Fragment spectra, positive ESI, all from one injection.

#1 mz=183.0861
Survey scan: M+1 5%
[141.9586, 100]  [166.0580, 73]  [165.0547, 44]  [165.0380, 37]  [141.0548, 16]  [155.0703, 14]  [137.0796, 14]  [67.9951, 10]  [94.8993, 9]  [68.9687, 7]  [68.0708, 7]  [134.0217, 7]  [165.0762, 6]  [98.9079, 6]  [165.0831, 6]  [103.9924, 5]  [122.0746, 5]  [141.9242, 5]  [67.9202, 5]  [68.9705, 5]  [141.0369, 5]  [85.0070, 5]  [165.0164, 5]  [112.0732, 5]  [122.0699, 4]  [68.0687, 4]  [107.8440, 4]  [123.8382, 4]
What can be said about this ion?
Best ion formula, uncertain: C6H15O6+. This spectrum alone may not be enough to confirm it. Much of the strong signal is not assigned to this ion. tR 1417 s. Energy setting: 35.

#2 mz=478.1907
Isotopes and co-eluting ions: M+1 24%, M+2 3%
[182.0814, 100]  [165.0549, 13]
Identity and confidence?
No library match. Candidate ion formulas, none certain: C20H32NO12+ (score 0.87, explains 63%). If C20H32NO12+: main product ions: 182.0814 C9H12NO3+, 165.0549 C9H9O3+. tR 1293 s. Energy setting: 35.

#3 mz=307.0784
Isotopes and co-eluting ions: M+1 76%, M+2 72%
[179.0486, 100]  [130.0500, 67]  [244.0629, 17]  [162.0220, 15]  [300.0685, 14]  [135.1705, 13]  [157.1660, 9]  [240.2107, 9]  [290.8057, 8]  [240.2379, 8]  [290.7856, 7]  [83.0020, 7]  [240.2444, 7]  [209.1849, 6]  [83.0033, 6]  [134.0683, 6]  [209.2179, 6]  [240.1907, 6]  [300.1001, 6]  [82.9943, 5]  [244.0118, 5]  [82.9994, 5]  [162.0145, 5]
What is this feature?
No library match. Formula: undetermined. tR 1427 s. Energy setting: 35.

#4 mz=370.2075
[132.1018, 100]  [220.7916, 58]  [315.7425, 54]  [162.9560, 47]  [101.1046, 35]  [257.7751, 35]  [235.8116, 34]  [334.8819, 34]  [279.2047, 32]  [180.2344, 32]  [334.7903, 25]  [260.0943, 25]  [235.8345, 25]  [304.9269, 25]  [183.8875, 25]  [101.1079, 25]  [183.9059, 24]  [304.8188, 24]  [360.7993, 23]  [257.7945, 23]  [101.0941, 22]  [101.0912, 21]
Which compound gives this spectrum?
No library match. Formula: undetermined. tR 1333 s. Energy setting: 35.

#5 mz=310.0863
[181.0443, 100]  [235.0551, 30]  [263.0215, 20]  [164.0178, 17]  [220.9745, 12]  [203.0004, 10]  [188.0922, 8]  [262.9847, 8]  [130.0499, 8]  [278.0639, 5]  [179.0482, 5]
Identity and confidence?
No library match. Formula: undetermined. Mass differences fit C2H5NO2 to 235.0551, C5H7NO3 to 181.0443. tR 1402 s. Energy setting: 35.

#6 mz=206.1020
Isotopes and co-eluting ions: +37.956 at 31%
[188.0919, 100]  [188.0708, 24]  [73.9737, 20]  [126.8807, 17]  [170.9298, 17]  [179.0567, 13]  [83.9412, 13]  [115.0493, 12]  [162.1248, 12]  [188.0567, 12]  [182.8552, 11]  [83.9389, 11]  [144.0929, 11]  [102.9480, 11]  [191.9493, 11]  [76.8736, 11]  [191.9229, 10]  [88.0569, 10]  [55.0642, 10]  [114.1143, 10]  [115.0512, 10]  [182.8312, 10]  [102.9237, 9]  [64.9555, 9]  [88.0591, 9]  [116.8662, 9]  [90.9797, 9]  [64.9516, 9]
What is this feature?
Best ion formula, uncertain: C8H16NO5+. Much of the strong signal is not assigned to this ion. tR 1348 s. Energy setting: 35.

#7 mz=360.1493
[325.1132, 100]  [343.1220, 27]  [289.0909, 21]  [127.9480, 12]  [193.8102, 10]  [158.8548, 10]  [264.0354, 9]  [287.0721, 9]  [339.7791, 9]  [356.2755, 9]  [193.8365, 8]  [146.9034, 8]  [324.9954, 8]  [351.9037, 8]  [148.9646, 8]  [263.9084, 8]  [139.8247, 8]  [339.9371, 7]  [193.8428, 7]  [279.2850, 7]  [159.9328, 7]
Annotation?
Best ion formula, uncertain: C12H26NO11+. Estimated probability 0.89. tR 1438 s. Energy setting: 35.
Fragment ions: 343.1220 C12H23O11+ (loss of NH3); 325.1132 C12H21O10+ (loss of H2O + NH3); 289.0909 C12H17O8+ (loss of H9NO3)

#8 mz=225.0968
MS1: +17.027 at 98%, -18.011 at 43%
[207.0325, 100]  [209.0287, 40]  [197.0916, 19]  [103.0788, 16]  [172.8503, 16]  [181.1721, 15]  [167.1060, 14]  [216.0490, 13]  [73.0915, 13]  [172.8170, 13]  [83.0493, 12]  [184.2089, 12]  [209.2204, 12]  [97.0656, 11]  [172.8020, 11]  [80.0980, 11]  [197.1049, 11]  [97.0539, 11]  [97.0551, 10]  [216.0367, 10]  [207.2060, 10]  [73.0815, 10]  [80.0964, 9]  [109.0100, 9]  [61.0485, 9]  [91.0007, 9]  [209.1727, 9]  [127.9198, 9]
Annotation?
Best ion formula, uncertain: C8H17O7+. Another ion of the same compound would help confirm this. Much of the strong signal is not assigned to this ion. tR 1456 s. Energy setting: 35.

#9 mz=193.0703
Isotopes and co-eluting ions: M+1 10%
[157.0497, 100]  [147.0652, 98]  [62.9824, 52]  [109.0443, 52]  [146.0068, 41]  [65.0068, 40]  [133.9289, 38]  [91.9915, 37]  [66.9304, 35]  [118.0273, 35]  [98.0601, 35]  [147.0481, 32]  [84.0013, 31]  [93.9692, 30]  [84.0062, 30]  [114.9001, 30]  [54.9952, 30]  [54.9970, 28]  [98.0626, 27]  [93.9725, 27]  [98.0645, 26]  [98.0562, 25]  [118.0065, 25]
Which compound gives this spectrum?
Best ion formula, uncertain: C7H13O6+. Much of the strong signal is not assigned to this ion. tR 1344 s. Energy setting: 35.

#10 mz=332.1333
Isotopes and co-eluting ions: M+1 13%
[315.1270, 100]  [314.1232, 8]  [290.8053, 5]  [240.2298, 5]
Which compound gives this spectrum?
Best ion formula, uncertain: C14H22NO8+. This scan alone may not settle the call. Much of the strong signal is not assigned to this ion. tR 1337 s. Energy setting: 35.

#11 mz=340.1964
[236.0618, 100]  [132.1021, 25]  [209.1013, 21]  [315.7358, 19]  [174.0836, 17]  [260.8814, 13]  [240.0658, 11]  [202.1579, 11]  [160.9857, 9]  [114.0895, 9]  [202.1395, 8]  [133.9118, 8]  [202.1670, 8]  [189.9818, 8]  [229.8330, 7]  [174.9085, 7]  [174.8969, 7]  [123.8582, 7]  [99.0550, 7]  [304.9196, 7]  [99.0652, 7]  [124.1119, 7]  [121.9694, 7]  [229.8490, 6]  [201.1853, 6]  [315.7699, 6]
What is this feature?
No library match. Formula: undetermined. tR 1387 s. Energy setting: 35.

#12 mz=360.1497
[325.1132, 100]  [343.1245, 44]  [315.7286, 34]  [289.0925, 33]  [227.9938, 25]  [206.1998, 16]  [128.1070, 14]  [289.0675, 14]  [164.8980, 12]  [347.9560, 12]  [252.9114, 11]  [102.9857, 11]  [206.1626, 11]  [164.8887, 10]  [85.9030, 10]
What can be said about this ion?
Best ion formula, uncertain: C12H26NO11+. Estimated probability 0.89. tR 1369 s. Energy setting: 35.
Fragment ions: 343.1245 C12H23O11+ (loss of NH3); 325.1132 C12H21O10+ (loss of H2O + NH3); 289.0925 C12H17O8+ (loss of H9NO3); 128.1070 C7H14NO+

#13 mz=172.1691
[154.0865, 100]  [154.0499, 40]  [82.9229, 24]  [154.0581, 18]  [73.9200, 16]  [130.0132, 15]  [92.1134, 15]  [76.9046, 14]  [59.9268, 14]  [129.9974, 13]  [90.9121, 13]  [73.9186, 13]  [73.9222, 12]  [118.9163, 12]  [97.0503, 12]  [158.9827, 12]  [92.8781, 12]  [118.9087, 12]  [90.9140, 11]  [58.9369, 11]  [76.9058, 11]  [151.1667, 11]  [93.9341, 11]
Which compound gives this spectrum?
Best ion formula, uncertain: C10H22NO+. This scan alone may not settle the call. Much of the strong signal is not assigned to this ion. tR 1445 s. Energy setting: 35.

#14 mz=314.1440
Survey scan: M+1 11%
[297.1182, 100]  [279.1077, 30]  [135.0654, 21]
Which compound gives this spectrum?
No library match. Formula: undetermined. Mass differences fit NH3 to 297.1182, H2O + NH3 to 279.1077. tR 1290 s. Energy setting: 35.

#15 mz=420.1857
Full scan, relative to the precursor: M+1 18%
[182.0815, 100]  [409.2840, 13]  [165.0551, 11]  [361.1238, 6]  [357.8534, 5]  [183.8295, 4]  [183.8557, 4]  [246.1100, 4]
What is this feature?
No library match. Candidate ion formulas, none certain: C18H30NO10+ (score 0.10, explains 30%). tR 1329 s. Energy setting: 35.

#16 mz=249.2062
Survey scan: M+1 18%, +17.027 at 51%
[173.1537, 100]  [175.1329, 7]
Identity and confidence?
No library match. Candidate ion formulas, none certain: C13H29O4+ (score 0.18, explains 35%). tR 1449 s. Energy setting: 35.

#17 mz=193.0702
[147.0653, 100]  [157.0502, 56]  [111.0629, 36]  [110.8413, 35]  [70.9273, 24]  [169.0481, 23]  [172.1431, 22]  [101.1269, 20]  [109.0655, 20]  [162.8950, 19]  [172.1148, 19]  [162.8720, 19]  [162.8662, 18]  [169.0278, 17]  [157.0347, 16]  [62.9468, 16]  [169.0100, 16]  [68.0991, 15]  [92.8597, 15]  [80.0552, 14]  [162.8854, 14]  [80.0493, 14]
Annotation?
Best ion formula, uncertain: C7H13O6+. Much of the strong signal is not assigned to this ion. tR 1453 s. Energy setting: 35.

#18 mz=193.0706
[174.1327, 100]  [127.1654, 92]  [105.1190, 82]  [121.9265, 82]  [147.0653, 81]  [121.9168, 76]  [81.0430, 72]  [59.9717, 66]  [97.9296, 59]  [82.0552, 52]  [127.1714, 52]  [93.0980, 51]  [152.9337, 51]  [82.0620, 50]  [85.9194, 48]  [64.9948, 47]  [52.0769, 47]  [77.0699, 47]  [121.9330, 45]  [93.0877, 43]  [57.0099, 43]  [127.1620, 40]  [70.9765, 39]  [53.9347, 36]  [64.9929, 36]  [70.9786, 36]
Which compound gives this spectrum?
Best ion formula, uncertain: C7H13O6+. Much of the strong signal is not assigned to this ion. tR 1304 s. Energy setting: 35.

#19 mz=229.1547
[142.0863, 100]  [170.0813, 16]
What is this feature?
Best ion formula, uncertain: C11H21N2O3+. Estimated probability 0.77. tR 1442 s. Energy setting: 35.
Fragment ions: 170.0813 C8H12NO3+ (loss of C3H9N); 142.0863 C7H12NO2+ (loss of C4H9NO)

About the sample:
Listed for the study as a whole: Petroselinum crispum, blank sample
Acquired on: LTQ-FT (Thermo Fisher Scientific)
Sample metadata: cultivar: Paramount; organism: Petroselinum crispum; tissue: shoot; treatment: greenhouse grown, 34S labeled
Project: LC-MS analysis of parsley
